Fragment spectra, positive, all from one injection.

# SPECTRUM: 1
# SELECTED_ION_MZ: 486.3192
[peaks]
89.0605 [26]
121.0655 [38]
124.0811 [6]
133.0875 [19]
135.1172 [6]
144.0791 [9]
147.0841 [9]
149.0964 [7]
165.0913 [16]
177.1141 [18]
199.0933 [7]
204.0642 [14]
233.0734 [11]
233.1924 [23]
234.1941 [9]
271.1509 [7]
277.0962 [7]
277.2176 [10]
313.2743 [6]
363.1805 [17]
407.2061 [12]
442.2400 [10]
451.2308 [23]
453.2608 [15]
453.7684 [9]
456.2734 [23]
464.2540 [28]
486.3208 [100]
Composition C27H45NNaO5+; not identified further. Another ion of the same compound would help confirm this. RT = 393 s

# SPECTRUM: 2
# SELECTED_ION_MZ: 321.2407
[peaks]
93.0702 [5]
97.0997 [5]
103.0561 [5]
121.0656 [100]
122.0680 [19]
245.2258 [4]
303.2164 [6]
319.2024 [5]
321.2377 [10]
C18H34NaO3+; most likely C18H34O3 as [M+Na]+. No structure assigned. RT = 399 s.
Structure candidates for C18H34O3 [M+Na]+, most likely first: FA 18:1+1O, CCCCCCCCC1OC1CCCCCCCC(=O)O (0.14); something else (0.86)
Assigned peaks: 93.0702: C7H9+; 121.0656: C8H9O+; 321.2377: C18H34NaO3+ (precursor)

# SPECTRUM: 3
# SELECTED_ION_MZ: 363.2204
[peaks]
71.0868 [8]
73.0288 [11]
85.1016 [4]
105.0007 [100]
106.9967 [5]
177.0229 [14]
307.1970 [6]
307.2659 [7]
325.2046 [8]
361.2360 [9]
Ranked ion formulas (unconfirmed): C18H35O5S+, score 0.23. Fragments with one fitting formula: 73.0288 C3H5O2+, 71.0868 C5H11+. RT = 400 s

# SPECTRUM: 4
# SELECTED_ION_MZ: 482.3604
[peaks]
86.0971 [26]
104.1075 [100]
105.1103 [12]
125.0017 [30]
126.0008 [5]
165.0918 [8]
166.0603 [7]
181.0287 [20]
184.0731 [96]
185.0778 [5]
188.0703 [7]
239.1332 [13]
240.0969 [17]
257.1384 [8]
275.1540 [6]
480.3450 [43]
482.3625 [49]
Probably LPC O-16:0, C24H52NO6P, as [M+H]+. RT = 405 s.
Assigned peaks: 86.0971: C5H12N+; 104.1075: C5H14NO+; 165.0918: C10H13O2+; 184.0731: C5H15NO4P+; 482.3625: C24H53NO6P+ (precursor)

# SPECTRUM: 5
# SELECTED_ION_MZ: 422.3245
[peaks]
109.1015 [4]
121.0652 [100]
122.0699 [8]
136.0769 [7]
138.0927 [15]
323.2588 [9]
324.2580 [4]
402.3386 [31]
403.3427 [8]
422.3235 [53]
Ion formula probably C23H45NNaO4+. RT = 417 s.
Structure candidates for C23H45NO4 [M+Na]+, most likely first: 3-hydroxyoctadecanoyl valine, CCCCCCCCCCCCCCCC(O)CC(=O)NC(C(=O)O)C(C)C (in silico) (0.07); CCCCCCCCCCCCCCCCC(O)C(=O)NC(C(=O)O)C(C)C (in silico) (0.03); something else (0.90)
Assigned peaks: 109.1015: C8H13+; 121.0652: C8H9O+; 136.0769: C8H10NO+; 138.0927: C8H12NO+; 422.3235: C23H45NNaO4+ (precursor)

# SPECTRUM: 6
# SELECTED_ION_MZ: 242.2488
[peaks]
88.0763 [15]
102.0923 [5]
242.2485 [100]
C15H32NO+; most likely C15H31NO as [M+H]+. No structure assigned. RT = 431 s.
Structure candidates for C15H31NO [M+H]+, most likely first: N-tridecylacetamide, CCCCCCCCCCCCCNC(C)=O (0.06); 4-undecylmorpholine, CCCCCCCCCCCN1CCOCC1 (0.04); Pentadecanamide, CCCCCCCCCCCCCCC(N)=O (0.03); something else (0.87)
Assigned peaks: 88.0763: C4H10NO+; 102.0923: C5H12NO+; 242.2485: C15H32NO+ (precursor)

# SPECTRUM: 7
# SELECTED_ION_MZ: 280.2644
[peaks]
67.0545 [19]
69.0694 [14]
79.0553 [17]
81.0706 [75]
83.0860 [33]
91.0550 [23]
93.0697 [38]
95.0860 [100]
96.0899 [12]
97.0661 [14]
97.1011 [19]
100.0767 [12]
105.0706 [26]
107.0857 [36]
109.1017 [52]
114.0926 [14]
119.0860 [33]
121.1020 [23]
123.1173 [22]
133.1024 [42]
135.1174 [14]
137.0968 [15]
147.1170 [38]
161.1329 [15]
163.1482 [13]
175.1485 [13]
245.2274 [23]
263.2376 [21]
Tentatively the lipid FA 18:2 amide (C18H33NO, [M+H]+). RT = 442 s.
Assigned peaks: 67.0545: C5H7+; 69.0694: C5H9+; 79.0553: C6H7+; 81.0706: C6H9+; 83.0860: C6H11+; 91.0550: C7H7+; 93.0697: C7H9+; 95.0860: C7H11+; 97.0661: C6H9O+; 97.1011: C7H13+; 100.0767: C5H10NO+; 105.0706: C8H9+; 107.0857: C8H11+; 109.1017: C8H13+; 114.0926: C6H12NO+; 119.0860: C9H11+; 121.1020: C9H13+; 123.1173: C9H15+; 133.1024: C10H13+; 135.1174: C10H15+; 137.0968: C9H13O+; 147.1170: C11H15+; 163.1482: C12H19+; 245.2274: C18H29+ (H2O + NH3 lost); 263.2376: C18H31O+ (NH3 lost)

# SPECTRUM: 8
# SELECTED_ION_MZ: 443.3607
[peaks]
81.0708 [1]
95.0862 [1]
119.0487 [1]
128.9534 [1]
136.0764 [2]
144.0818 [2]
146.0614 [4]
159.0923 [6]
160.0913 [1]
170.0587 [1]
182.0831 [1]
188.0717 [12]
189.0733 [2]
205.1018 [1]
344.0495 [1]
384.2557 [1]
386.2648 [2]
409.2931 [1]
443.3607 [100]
Composition C26H48N2NaO2+; not identified further. Another ion of the same compound would help confirm this. RT = 450 s

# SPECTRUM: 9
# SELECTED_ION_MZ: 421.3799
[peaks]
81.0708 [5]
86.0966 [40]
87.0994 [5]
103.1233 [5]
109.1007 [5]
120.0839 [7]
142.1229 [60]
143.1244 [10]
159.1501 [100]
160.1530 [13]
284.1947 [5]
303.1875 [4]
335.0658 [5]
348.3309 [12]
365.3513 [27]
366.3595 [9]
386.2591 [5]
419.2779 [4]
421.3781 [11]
Ranked ion formulas (unconfirmed): C26H49N2O2+, score 0.42. Fragments with one fitting formula: 159.1501 C8H19N2O+, 109.1007 C8H13+, 103.1233 C5H15N2+, 86.0966 C5H12N+. Possible markers: 86.0966 (leucine or isoleucine immonium). RT = 451 s

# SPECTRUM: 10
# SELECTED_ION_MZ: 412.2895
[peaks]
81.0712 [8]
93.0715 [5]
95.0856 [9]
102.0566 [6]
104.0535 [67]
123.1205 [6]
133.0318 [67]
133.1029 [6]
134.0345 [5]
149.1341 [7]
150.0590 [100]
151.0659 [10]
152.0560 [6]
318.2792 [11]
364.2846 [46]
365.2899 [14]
Tentatively the lipid FA 18:2 amide of methionine (C23H41NO3S, [M+H]+). RT = 455 s.
Assigned peaks: 81.0712: C6H9+; 95.0856: C7H11+; 104.0535: C4H10NS+; 133.0318: C5H9O2S+; 149.1341: C11H17+; 150.0590: C5H12NO2S+; 318.2792: C21H36NO+ (C2H6O2S lost); 364.2846: C22H38NO3+ (CH4S lost)

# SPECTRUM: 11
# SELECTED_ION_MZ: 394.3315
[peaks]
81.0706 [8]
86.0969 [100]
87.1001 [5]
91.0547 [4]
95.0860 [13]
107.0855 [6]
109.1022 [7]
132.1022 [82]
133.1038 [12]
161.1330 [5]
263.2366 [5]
Tentatively the lipid FA 18:2 amide of leucine (C24H43NO3, [M+H]+). RT = 471 s.
Assigned peaks: 81.0706: C6H9+; 86.0969: C5H12N+; 91.0547: C7H7+; 95.0860: C7H11+; 107.0855: C8H11+; 109.1022: C8H13+; 132.1022: C6H14NO2+; 161.1330: C12H17+; 263.2366: C18H31O+

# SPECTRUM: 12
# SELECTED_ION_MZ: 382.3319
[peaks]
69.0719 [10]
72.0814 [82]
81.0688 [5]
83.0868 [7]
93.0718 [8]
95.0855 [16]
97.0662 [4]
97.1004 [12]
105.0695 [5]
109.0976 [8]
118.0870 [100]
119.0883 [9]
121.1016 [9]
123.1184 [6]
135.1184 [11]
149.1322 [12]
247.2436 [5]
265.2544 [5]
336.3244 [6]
Tentatively the lipid FA 18:1 amide of valine (C23H43NO3, [M+H]+). RT = 485 s.
Assigned peaks: 72.0814: C4H10N+; 83.0868: C6H11+; 95.0855: C7H11+; 97.0662: C6H9O+; 105.0695: C8H9+; 118.0870: C5H12NO2+; 121.1016: C9H13+; 135.1184: C10H15+; 149.1322: C11H17+; 247.2436: C18H31+; 265.2544: C18H33O+

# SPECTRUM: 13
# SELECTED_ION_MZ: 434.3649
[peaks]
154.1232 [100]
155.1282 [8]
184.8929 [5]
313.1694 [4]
C27H48NO3+; most likely C27H47NO3 as [M+H]+. No structure assigned. Likely class: Carboxylic acids and derivatives. RT = 493 s.
Assigned peaks: 154.1232: C9H16NO+

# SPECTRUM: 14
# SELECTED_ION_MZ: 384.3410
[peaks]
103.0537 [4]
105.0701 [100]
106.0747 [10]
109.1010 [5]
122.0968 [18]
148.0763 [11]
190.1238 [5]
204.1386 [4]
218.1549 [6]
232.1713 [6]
Fragments with one fitting formula: 122.0968 C8H12N+, 109.1010 C8H13+, 105.0701 C8H9+. RT = 505 s

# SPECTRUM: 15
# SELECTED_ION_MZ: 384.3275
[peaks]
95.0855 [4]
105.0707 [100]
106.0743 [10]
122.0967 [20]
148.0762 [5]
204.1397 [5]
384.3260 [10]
C26H42NO+; most likely C26H41NO as [M+H]+. No structure assigned. Likely class: Fatty Acyls. RT = 505 s.
Assigned peaks: 95.0855: C7H11+; 105.0707: C8H9+; 122.0967: C8H12N+; 148.0762: C9H10NO+; 204.1397: C13H18NO+; 384.3260: C26H42NO+ (precursor)

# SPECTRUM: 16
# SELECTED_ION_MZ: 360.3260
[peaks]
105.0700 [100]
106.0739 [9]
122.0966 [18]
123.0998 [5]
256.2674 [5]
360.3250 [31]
[M+H]+ of C24H41NO; probably C16 0 N-Acyl 2-phenylethylamine, CCCCCCCCCCCCCCCC(=O)NCCc1ccccc1 or a near isomer. Likely class: Fatty Acyls. RT = 522 s.
Structure candidates for C24H41NO [M+H]+, most likely first: C16 0 N-Acyl 2-phenylethylamine, CCCCCCCCCCCCCCCC(=O)NCCc1ccccc1 (0.80); something else (0.20)
Assigned peaks: 105.0700: C8H9+; 122.0966: C8H12N+; 360.3250: C24H42NO+ (precursor)

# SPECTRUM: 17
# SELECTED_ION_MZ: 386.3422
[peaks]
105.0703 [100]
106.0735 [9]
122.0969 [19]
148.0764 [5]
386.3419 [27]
Tentatively the lipid FA 18:1 amide of phenethylamine (C26H43NO, [M+H]+). RT = 528 s.
Assigned peaks: 105.0703: C8H9+; 122.0969: C8H12N+; 148.0764: C9H10NO+; 386.3419: C26H44NO+ (precursor)

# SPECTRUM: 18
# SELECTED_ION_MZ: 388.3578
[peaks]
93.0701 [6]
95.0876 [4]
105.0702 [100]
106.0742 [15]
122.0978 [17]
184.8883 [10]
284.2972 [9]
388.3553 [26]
Tentatively N-(2-phenylethyl)octadecanamide, CCCCCCCCCCCCCCCCCC(=O)NCCc1ccccc1 or a related isomer (C26H45NO, [M+H]+). The candidate was generated in silico. Likely class: Fatty Acyls. RT = 555 s.
Structure candidates for C26H45NO [M+H]+, most likely first: N-(2-phenylethyl)octadecanamide, CCCCCCCCCCCCCCCCCC(=O)NCCc1ccccc1 (in silico) (0.66); something else (0.34)
Assigned peaks: 93.0701: C7H9+; 105.0702: C8H9+; 122.0978: C8H12N+; 284.2972: C18H38NO+; 388.3553: C26H46NO+ (precursor)

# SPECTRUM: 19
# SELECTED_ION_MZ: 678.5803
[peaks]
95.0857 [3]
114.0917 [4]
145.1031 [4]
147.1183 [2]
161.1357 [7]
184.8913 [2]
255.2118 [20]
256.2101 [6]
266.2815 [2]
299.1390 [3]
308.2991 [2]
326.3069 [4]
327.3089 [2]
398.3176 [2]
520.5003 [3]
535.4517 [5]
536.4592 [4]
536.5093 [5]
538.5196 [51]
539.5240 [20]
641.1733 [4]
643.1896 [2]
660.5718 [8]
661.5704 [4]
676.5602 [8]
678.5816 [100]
Neutral losses: H2O to 660.5718. Fragments with one fitting formula: 95.0857 C7H11+. RT = 560 s

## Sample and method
Organism: Homo sapiens
Mass spectrometer: maXis
Preparation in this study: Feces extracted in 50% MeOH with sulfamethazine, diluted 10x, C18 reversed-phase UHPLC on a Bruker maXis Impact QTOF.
Treatment: no buffer
Extract: 50% methanol
Method: C18 RP-UHPLC, Bruker maXis Impact
Material: feces
Clinical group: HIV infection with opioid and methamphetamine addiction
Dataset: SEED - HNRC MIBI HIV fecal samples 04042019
